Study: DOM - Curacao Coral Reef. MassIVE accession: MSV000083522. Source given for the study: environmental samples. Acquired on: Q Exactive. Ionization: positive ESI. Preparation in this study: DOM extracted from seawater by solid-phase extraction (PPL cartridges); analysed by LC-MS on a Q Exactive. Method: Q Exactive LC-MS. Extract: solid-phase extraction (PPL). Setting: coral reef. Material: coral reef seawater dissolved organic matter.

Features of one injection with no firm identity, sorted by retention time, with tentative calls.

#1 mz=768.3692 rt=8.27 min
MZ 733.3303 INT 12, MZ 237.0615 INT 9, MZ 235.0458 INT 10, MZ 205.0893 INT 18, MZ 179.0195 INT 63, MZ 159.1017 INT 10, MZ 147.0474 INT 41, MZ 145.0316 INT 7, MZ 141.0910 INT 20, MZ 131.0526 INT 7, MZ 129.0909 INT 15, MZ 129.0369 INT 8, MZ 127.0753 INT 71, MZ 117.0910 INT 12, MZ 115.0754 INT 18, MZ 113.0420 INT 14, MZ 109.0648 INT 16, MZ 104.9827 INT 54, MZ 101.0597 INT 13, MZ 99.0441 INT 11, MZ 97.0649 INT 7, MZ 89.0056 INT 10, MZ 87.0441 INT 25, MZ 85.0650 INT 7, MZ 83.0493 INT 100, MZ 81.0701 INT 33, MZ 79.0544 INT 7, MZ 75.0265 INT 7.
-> Neutral losses: H2O + NH3 to 733.3303. By mass alone: 159.1017 C8H15O3+, 141.0910 C8H13O2+, 129.0909 C7H13O2+, 127.0753 C7H11O2+, 117.0910 C6H13O2+, 115.0754 C6H11O2+, 109.0648 C7H9O+, 101.0597 C5H9O2+, 99.0441 C5H7O2+, 97.0649 C6H9O+, 87.0441 C4H7O2+, 85.0650 C5H9O+, 83.0493 C5H7O+, 81.0701 C6H9+, 79.0544 C6H7+.

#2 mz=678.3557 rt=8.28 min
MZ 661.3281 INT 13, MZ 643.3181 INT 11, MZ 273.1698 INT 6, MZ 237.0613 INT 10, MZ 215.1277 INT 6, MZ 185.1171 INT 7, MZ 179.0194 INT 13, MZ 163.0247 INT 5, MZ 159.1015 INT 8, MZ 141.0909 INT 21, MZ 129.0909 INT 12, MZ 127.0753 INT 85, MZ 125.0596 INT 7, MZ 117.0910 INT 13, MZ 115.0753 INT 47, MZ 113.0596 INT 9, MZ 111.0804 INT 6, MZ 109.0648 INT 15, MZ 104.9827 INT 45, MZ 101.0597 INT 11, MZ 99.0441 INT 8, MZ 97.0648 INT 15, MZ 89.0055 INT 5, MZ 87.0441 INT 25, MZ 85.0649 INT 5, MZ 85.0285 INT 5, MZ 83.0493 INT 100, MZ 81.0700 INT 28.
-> Neutral losses: NH3 to 661.3281, H2O + NH3 to 643.3181. By mass alone: 159.1015 C8H15O3+, 141.0909 C8H13O2+, 129.0909 C7H13O2+, 127.0753 C7H11O2+, 125.0596 C7H9O2+, 117.0910 C6H13O2+, 115.0753 C6H11O2+, 113.0596 C6H9O2+, 111.0804 C7H11O+, 109.0648 C7H9O+, 101.0597 C5H9O2+, 99.0441 C5H7O2+, 97.0648 C6H9O+, 87.0441 C4H7O2+, 85.0649 C5H9O+, 85.0285 C4H5O2+, 83.0493 C5H7O+, 81.0700 C6H9+.

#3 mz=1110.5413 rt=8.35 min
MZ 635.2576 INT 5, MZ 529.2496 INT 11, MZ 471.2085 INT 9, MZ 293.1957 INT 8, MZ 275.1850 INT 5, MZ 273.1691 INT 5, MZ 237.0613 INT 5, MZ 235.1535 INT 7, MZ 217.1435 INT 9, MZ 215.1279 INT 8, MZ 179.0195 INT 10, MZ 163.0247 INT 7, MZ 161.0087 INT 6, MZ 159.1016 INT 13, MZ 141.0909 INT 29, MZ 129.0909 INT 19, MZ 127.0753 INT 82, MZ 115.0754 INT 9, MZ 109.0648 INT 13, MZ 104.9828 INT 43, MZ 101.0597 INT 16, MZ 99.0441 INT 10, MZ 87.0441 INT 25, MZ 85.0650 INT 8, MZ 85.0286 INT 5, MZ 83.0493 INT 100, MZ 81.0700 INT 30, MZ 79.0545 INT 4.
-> By mass alone: 159.1016 C8H15O3+, 141.0909 C8H13O2+, 129.0909 C7H13O2+, 127.0753 C7H11O2+, 115.0754 C6H11O2+, 109.0648 C7H9O+, 101.0597 C5H9O2+, 99.0441 C5H7O2+, 87.0441 C4H7O2+, 85.0650 C5H9O+, 85.0286 C4H5O2+, 83.0493 C5H7O+, 81.0700 C6H9+.

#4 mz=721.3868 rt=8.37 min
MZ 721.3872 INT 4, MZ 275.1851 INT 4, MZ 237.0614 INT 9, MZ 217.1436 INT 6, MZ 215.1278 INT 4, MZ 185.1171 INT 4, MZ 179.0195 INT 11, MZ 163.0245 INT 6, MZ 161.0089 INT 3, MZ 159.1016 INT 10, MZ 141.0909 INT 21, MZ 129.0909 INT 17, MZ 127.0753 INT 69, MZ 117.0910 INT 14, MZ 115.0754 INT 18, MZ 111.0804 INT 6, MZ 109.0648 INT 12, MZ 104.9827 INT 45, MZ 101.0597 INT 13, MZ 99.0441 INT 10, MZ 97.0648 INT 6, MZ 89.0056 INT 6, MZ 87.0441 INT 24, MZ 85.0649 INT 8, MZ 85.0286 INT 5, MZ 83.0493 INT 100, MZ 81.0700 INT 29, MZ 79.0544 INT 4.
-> Candidate ion formulas, none certain: C32H65O13S2+ 0.60. Top candidate: [M+H]+ of C32H64O13S2. Under C32H65O13S2+: assigned ions: 275.1851 C14H27O5+, 217.1436 C11H21O4+, 215.1278 C11H19O4+, 185.1171 C10H17O3+, 159.1016 C8H15O3+, 141.0909 C8H13O2+, 129.0909 C7H13O2+, 127.0753 C7H11O2+, 117.0910 C6H13O2+, 115.0754 C6H11O2+, 111.0804 C7H11O+, 109.0648 C7H9O+, 101.0597 C5H9O2+, 99.0441 C5H7O2+, 97.0648 C6H9O+, 89.0056 C3H5OS+, 87.0441 C4H7O2+, 85.0649 C5H9O+, 85.0286 C4H5O2+, 83.0493 C5H7O+, 81.0700 C6H9+, 79.0544 C6H7+.

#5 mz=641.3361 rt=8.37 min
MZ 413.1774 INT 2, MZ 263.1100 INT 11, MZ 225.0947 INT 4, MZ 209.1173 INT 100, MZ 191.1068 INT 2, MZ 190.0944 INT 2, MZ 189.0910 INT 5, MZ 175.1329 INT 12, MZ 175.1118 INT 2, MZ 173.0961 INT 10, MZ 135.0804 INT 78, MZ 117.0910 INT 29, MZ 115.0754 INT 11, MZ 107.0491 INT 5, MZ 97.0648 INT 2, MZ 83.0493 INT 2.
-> Tentative composition C33H53O10S+.
Assigned peaks: 107.0491 = C7H7O+; 115.0754 = C6H11O2+; 117.0910 = C6H13O2+; 135.0804 = C9H11O+; 173.0961 = C12H13O+; 175.1329 = C9H19O3+; 189.0910 = C12H13O2+; 209.1173 = C12H17O3+; 263.1100 = C15H19O2S+

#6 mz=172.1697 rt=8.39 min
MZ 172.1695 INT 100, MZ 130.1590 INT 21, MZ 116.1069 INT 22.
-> Ion C10H22NO+, likely [M+H]+ of C10H21NO; structure open. Class: Carboxylic acids and derivatives.
Assigned peaks: 116.1069 = C6H14NO+ (C4H8 lost); 130.1590 = C8H20N+ (C2H2O lost); 172.1695 = C10H22NO+ precursor
Chance of each structure for C10H21NO [M+H]+: N,N-Dibutylacetamide, CCCCN(CCCC)C(C)=O: 0.39; other: 0.61

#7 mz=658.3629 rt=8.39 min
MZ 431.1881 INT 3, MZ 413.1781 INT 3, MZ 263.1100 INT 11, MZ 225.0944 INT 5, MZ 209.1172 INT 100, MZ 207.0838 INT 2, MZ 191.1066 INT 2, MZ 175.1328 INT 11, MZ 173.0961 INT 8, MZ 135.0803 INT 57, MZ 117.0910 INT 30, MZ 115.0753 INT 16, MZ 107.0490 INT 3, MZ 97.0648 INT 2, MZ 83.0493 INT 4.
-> By mass alone: 135.0803 C9H11O+, 117.0910 C6H13O2+, 115.0753 C6H11O2+. Candidate ion formulas, none certain: C33H56NO10S+ 0.08.

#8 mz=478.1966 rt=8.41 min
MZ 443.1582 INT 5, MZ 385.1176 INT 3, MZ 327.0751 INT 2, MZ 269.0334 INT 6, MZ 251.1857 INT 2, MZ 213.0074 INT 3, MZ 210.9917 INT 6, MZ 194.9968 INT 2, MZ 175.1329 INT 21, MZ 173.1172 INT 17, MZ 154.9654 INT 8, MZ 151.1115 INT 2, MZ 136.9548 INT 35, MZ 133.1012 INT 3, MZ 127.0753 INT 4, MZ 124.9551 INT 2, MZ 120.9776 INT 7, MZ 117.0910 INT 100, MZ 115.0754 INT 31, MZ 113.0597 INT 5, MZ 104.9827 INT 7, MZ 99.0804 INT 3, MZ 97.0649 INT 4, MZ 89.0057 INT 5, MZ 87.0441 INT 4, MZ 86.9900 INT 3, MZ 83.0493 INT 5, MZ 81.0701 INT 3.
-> By mass alone: 173.1172 C9H17O3+, 117.0910 C6H13O2+, 115.0754 C6H11O2+.
